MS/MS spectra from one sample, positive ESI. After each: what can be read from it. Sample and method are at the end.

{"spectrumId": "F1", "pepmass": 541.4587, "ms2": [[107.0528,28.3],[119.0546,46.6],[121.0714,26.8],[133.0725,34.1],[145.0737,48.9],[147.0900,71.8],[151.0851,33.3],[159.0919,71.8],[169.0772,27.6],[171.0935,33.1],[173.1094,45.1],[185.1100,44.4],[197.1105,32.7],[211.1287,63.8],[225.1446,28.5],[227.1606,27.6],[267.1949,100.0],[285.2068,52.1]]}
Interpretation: No confident formula. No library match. It comes off at 9.8 min.

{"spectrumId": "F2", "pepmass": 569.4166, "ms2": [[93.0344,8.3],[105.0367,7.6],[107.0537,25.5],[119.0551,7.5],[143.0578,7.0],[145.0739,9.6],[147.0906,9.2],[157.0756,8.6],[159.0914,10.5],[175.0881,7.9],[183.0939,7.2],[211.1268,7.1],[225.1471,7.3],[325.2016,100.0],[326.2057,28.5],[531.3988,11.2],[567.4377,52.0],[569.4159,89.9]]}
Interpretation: Small ions: 157.0756 C10H9N2+. No confident formula. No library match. It comes off at 9.8 min.

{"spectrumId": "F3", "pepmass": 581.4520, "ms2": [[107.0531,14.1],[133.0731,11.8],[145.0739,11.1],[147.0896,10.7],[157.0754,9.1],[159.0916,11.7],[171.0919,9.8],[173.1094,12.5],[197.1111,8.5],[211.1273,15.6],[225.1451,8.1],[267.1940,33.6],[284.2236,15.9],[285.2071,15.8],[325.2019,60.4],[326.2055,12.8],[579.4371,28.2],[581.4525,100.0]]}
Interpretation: Small ions: 171.0919 C11H11N2+. No confident formula. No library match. It comes off at 9.9 min.

{"spectrumId": "F4", "pepmass": 756.6020, "ms2": [[184.0515,58.0,"C12H8O2+•"],[259.2264,18.8,"C15H31O3+"],[276.2533,100.0,"C15H34NO3+"],[277.2568,21.6],[294.2654,11.6],[300.2760,17.1],[338.2928,5.7],[396.3371,17.1],[429.3686,7.8],[558.5234,35.4,"C37H68NO2+"],[559.5243,10.2],[560.5385,9.6,"C37H70NO2+"],[576.5317,18.8],[577.5353,7.0],[738.5920,6.9],[739.5954,6.5],[753.5516,5.9],[754.6186,6.5]]}
Interpretation: Best ion formula, uncertain: C43H82NO9+. This scan alone may not settle the call. (p = 0.72). It comes off at 9.9 min.

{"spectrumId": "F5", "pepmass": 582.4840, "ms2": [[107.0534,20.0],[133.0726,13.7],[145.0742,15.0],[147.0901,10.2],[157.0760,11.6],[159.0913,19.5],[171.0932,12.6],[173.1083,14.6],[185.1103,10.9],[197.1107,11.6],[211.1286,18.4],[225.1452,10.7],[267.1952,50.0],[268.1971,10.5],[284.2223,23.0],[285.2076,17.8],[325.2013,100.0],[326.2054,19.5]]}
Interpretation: Small ions: 157.0760 C10H9N2+. No confident formula. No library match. It comes off at 9.9 min.

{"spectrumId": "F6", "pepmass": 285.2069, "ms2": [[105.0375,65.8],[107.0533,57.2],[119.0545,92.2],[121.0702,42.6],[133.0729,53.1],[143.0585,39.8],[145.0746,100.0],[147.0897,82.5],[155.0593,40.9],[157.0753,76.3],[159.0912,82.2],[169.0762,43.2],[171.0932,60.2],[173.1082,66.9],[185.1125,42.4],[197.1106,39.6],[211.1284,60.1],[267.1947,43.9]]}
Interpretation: Precursor loses H2O to 267.1947. No confident formula. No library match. It comes off at 9.9 min.

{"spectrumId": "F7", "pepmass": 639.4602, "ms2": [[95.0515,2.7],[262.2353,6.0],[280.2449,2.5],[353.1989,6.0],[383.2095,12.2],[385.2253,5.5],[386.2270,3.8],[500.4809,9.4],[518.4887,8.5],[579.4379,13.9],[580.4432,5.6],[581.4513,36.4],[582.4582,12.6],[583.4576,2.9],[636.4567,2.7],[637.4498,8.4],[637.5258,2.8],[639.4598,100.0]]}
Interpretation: Best ion formula, uncertain: C38H64NaO6+. This ion alone may not settle the call. It comes off at 10.0 min.

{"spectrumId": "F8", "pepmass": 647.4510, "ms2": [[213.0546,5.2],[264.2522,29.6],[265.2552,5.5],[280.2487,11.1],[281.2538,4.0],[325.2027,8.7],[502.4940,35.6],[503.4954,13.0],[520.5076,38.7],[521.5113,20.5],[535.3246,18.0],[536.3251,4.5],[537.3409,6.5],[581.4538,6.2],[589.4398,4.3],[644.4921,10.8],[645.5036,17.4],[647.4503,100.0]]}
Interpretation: Best ion formula, uncertain: C36H64NaO8+. This scan alone may not settle the call. Some main peaks are unassigned, so the spectrum may be mixed. It comes off at 10.0 min.

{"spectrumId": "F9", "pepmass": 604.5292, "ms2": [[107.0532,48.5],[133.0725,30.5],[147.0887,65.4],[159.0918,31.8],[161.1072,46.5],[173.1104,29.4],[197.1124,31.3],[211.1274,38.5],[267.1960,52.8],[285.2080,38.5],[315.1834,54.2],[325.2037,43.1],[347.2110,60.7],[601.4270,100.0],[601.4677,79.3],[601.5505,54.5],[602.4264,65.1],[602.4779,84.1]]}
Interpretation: Small ions: 161.1072 C10H13N2+. No confident formula. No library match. It comes off at 10.2 min.

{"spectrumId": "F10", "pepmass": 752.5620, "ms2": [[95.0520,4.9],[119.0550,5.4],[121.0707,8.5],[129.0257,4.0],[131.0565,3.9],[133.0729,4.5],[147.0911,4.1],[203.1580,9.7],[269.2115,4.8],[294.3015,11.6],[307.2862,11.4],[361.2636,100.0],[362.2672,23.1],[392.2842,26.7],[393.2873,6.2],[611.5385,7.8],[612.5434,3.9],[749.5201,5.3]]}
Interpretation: Best ion formula, uncertain: C43H79NO7P+. This scan alone may not settle the call. It comes off at 10.2 min.

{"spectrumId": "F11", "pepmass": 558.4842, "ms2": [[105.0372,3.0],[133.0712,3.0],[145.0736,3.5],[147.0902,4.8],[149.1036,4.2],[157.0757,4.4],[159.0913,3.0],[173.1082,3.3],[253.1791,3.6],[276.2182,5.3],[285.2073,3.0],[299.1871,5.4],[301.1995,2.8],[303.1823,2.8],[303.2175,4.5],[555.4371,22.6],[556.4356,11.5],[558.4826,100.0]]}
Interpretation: Small ions: 157.0757 C10H9N2+. No confident formula. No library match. It comes off at 10.3 min.

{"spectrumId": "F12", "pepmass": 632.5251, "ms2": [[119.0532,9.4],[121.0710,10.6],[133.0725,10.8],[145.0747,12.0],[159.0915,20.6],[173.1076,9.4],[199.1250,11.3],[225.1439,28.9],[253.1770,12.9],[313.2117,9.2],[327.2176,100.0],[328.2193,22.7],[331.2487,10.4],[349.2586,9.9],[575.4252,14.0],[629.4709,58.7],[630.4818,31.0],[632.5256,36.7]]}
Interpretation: No confident formula. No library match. It comes off at 10.4 min.

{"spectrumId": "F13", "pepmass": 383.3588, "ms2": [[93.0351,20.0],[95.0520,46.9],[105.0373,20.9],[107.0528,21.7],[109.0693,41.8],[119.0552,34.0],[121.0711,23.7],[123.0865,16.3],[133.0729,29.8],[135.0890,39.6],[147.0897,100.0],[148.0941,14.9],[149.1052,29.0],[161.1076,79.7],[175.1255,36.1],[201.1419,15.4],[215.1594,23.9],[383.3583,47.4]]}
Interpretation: Small ions: 161.1076 C10H13N2+. No confident formula. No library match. It comes off at 10.5 min.

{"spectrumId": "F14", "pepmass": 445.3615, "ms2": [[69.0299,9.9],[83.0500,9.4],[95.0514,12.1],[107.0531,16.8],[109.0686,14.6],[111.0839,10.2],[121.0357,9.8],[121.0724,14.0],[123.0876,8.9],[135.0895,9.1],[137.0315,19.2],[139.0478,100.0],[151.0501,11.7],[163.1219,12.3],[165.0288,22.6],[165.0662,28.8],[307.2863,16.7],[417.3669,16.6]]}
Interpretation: Precursor loses CO to 417.3669. No confident formula. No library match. It comes off at 10.5 min.

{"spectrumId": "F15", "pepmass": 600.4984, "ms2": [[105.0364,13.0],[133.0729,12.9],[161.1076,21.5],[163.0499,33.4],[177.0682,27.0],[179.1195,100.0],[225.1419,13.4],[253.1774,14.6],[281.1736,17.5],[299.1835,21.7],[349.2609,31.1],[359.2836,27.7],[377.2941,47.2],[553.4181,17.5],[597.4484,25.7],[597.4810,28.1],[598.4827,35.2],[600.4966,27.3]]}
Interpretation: Small ions: 161.1076 C10H13N2+. No confident formula. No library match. It comes off at 10.5 min.

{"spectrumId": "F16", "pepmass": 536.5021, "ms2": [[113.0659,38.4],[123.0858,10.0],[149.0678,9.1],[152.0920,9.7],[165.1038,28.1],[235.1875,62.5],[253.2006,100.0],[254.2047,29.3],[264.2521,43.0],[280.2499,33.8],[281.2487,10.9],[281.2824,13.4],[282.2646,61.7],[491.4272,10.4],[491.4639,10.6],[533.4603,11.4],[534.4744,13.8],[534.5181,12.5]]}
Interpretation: Small ions: 152.0920 C5H14NO4+. No confident formula. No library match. It comes off at 10.8 min.

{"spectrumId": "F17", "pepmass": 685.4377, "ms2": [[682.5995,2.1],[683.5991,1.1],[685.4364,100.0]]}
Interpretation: Composition C42H63NaO4P+; not identified further. This ion alone may not settle the call. It comes off at 11.0 min.

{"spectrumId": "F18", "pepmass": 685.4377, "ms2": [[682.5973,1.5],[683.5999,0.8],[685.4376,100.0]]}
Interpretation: Composition C42H63NaO4P+; not identified further. This ion alone may not settle the call. It comes off at 11.1 min.

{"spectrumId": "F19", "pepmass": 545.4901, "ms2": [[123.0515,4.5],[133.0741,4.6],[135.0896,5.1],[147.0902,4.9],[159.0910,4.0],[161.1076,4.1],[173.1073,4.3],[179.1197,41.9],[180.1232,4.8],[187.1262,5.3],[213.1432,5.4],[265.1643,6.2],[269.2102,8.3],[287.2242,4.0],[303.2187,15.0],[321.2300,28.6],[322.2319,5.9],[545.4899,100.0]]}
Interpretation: Small ions: 161.1076 C10H13N2+. No confident formula. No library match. It comes off at 11.3 min.

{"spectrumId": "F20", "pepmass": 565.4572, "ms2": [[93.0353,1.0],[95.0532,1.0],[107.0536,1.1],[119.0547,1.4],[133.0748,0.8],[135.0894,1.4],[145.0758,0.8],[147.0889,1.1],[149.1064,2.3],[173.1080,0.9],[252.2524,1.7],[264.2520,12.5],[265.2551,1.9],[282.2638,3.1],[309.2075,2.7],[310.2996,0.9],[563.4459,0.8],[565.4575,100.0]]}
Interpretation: No confident formula. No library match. It comes off at 11.3 min.

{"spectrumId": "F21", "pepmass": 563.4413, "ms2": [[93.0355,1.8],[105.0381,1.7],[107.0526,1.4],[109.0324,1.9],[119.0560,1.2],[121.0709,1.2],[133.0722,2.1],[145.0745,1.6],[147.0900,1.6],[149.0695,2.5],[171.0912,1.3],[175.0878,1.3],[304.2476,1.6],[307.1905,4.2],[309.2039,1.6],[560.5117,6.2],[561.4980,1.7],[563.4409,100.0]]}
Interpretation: Small ions: 171.0912 C11H11N2+. No confident formula. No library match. It comes off at 11.6 min.

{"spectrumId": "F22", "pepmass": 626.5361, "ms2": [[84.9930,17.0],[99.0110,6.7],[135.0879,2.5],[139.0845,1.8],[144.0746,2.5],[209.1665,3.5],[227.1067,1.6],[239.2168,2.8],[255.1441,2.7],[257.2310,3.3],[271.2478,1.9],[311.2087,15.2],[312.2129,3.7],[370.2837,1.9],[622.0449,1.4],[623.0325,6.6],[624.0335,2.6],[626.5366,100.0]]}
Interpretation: No confident formula. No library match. It comes off at 11.8 min.

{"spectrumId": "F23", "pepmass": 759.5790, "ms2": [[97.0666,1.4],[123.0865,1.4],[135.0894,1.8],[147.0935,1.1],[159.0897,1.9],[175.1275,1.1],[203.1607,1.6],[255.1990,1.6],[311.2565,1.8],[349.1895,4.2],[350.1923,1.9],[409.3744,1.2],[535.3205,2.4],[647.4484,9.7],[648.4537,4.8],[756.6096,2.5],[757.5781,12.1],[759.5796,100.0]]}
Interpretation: No confident formula. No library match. It comes off at 12.0 min.

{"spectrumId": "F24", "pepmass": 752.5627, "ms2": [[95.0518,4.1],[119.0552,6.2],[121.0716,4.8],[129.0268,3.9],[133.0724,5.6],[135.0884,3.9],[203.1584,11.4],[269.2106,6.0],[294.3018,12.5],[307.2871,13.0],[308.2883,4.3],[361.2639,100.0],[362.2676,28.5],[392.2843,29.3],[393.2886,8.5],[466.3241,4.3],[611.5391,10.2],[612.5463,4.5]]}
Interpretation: Best ion formula, uncertain: C43H79NO7P+. This scan alone may not settle the call. It comes off at 12.1 min.

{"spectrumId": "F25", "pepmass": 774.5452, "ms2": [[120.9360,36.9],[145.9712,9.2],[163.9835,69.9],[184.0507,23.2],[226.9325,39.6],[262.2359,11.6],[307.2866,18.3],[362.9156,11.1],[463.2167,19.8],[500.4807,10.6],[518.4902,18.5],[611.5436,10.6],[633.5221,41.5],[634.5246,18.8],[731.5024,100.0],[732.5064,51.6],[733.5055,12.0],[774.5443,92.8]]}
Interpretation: Best ion formula, uncertain: C43H78NNaO7P+. This ion alone may not settle the call. It comes off at 12.2 min.

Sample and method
Source: Sarcophyton glaucum
MS platform: maXis
Preparation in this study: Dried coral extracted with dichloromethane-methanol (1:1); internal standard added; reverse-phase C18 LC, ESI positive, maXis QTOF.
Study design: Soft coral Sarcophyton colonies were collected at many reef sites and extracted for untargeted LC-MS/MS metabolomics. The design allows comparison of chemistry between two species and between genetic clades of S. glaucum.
Genotype: clade D
Latitude and longitude as deposited: 7.08 N, 134.26 E
Method: C18 reverse phase, ESI positive, maXis
Extract: dichloromethane-methanol (1:1)
Material: soft coral tissue, dried
Title: Sarcophyton coral samples from Palau
MassIVE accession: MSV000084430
